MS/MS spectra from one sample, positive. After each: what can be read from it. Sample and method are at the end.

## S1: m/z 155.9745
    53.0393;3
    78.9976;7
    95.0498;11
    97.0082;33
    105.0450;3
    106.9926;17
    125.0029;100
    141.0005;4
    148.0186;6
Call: Likely inorganic or metal-containing ion. This scan alone may not settle the call. RT 168 s.

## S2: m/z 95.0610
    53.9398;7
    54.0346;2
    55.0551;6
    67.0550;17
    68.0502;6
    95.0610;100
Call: Best ion formula, uncertain: C5H7N2+. RT 167 s.

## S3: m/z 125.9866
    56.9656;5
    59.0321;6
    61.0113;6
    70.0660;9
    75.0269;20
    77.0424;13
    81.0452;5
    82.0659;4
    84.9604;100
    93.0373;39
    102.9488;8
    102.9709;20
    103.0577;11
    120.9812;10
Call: Likely inorganic or metal-containing ion. RT 166 s.

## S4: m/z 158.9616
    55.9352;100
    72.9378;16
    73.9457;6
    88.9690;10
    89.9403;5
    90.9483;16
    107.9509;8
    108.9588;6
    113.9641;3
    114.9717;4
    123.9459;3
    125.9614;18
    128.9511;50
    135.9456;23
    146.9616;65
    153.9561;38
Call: Likely inorganic or metal-containing ion. RT 166 s.

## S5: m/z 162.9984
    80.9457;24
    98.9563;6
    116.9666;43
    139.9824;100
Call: Likely inorganic or metal-containing ion. RT 166 s.

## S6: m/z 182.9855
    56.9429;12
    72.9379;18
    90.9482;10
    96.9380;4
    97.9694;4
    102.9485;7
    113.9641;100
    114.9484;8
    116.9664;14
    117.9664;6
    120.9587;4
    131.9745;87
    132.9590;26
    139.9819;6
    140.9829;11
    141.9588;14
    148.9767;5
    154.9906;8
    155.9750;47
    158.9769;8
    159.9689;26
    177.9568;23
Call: Likely inorganic or metal-containing ion. RT 169 s.

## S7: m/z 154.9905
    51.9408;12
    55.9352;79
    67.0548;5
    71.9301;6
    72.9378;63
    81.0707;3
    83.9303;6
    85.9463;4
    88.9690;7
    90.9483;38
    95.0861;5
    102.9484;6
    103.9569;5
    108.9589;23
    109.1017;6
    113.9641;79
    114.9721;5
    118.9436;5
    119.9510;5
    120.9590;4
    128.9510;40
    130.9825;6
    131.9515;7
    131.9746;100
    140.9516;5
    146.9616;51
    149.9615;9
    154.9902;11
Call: Likely inorganic or metal-containing ion. RT 167 s.

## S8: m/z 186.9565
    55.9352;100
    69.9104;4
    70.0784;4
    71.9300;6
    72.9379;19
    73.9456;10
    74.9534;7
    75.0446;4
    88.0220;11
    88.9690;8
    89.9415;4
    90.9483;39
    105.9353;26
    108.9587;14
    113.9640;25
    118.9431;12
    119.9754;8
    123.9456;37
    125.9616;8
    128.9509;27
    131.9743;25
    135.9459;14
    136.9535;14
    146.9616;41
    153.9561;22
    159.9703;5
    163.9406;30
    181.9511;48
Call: Likely inorganic or metal-containing ion. RT 168 s.

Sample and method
Instrument: Q Exactive HF
Preparation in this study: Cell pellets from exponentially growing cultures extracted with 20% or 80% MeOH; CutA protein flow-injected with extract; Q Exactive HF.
This injection: run type: pooled QC
Data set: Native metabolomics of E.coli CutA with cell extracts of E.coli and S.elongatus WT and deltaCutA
